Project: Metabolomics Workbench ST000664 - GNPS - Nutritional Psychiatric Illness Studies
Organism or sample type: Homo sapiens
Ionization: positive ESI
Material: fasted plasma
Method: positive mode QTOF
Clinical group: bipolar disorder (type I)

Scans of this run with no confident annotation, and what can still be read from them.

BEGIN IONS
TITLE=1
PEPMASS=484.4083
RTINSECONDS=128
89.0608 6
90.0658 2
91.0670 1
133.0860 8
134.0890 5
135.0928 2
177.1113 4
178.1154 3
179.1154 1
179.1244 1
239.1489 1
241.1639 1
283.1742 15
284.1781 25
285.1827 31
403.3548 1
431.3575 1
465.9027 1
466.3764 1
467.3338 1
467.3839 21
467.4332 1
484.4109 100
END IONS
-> Precursor loses NH3 to 467.3839. Small ions: 89.0608 C4H9O2+. Commonly read as 89.0608 (polyethylene glycol unit), though other structures fit.

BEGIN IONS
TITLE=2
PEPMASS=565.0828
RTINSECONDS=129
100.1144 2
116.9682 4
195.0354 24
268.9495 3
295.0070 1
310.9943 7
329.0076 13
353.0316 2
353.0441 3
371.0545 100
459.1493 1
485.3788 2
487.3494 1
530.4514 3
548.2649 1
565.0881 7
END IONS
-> Candidate ion formulas, none certain: C16H27N2O16P2+ (76% of fragment height).

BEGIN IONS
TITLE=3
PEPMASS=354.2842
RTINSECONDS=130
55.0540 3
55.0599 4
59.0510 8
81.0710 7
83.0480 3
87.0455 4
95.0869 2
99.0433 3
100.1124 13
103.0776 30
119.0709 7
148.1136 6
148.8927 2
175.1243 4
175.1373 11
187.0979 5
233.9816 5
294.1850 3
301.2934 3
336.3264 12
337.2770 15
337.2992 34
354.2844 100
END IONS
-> Ion formula probably C17H40NO6+. This scan alone may not settle the call.

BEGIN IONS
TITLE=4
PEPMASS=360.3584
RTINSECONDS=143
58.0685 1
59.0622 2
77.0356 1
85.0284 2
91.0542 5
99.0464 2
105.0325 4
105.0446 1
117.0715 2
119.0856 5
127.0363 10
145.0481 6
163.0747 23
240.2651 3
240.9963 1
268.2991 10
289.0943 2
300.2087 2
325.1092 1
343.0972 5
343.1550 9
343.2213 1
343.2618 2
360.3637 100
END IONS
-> Composition C25H46N+; not identified further.

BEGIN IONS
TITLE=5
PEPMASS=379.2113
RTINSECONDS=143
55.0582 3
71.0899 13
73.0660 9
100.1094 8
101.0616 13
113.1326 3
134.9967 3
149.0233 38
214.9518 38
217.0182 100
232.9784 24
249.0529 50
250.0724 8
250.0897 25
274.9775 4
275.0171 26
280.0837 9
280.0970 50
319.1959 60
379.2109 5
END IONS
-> Composition C21H31O6+; not identified further. This scan alone may not settle the call. Some main peaks are unassigned, so the spectrum may be mixed.

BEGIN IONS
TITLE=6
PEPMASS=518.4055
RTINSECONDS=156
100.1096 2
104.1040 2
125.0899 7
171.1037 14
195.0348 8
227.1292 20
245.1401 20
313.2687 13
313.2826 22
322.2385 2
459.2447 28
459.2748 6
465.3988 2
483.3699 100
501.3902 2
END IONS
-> Ion formula probably C28H56NO7+.
Peaks:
- 171.1037 C12H13N+•
- 227.1292 C12H19O4+
- 245.1401 C12H21O5+
- 483.3699 C28H51O6+ (loss of H2O + NH3)

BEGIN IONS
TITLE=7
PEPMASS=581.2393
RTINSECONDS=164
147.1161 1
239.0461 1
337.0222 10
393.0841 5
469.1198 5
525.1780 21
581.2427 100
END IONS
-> Precursor loses C4H8 to 525.1780. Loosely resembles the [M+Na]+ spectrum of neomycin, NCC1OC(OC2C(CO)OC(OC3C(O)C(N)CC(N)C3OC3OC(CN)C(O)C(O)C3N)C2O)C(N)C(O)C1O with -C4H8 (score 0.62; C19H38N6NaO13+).

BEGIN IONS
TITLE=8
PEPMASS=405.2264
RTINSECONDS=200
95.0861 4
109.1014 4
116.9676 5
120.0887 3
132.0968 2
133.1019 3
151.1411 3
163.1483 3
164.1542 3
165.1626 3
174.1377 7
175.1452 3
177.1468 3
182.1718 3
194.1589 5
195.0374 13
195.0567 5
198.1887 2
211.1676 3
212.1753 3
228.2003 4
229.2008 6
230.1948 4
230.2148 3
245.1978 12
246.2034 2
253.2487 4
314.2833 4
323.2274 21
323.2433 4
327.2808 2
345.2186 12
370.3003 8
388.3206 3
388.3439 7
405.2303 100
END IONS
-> Small ions: 163.1483 C12H19+, 133.1019 C10H13+, 109.1014 C8H13+, 95.0861 C7H11+.

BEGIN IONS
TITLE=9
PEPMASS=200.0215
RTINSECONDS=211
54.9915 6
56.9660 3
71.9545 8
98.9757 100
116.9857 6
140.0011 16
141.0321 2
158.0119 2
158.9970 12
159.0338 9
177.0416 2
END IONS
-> Probably not a sample metabolite as such: calcium adduct ion, CaC6H10NO4+. Confidence 0.80.

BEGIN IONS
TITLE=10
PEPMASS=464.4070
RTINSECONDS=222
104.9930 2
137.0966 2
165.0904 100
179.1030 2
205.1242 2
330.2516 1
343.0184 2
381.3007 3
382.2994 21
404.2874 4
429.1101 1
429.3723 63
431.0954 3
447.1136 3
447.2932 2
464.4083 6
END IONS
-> Precursor loses H2O + NH3 to 429.3723. Candidate ion formulas, none certain: C29H54NO3+ (51% of fragment height). The first would be C29H53NO3 as [M+H]+. If C29H54NO3+: main product ions: 429.3723 C29H49O2+, 165.0904 C10H13O2+.

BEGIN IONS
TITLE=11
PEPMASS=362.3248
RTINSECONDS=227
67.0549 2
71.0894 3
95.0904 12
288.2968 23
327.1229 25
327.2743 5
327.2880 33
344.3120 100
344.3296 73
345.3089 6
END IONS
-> Ion formula probably C20H44NO4+. This scan alone may not settle the call.

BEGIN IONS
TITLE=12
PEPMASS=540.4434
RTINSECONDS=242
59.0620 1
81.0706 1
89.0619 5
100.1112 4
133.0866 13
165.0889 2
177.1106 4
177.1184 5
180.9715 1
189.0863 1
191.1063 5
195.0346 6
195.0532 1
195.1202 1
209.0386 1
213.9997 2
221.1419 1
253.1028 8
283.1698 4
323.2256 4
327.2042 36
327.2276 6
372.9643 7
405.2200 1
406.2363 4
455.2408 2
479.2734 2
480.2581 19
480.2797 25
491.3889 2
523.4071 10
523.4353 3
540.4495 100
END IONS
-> Ion formula probably C28H62NO8+. This scan alone may not settle the call.

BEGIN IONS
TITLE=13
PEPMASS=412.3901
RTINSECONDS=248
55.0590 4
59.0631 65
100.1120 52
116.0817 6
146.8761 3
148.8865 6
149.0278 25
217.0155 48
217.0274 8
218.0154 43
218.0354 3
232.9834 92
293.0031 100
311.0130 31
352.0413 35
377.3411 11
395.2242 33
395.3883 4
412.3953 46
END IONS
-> Small ions: 116.0817 C4H10N3O+, 100.1120 C6H14N+.

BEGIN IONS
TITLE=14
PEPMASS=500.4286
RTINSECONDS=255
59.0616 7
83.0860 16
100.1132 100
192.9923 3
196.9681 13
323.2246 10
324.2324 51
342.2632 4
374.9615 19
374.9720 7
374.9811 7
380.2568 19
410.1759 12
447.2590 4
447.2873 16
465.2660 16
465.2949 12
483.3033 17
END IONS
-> Small ions: 100.1132 C6H14N+, 83.0860 C6H11+, 59.0616 C2H7N2+.

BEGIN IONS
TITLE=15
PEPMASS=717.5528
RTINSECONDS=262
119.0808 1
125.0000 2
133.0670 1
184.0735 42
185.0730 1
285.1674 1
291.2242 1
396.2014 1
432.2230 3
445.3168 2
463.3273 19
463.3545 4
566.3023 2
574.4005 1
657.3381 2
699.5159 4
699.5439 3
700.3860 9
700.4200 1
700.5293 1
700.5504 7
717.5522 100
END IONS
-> Ion C39H78N2O7P+, likely [M+H]+ of C39H77N2O7P; structure open. Class: Sphingolipids. This scan alone may not settle the call. Confidence 0.86.
Peaks:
- 125.0000 C2H6O4P+
- 184.0735 C5H15NO4P+
- 463.3545 C25H52O5P+
- 699.5439 C39H76N2O6P+ (loss of H2O)
- 717.5522 C39H78N2O7P+ precursor

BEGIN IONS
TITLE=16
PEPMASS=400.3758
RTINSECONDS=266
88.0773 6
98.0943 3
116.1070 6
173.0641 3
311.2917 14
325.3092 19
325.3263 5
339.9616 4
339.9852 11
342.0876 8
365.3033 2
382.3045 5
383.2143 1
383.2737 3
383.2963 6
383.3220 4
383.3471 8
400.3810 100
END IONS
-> Ion formula probably C24H50NO3+. This scan alone may not settle the call.
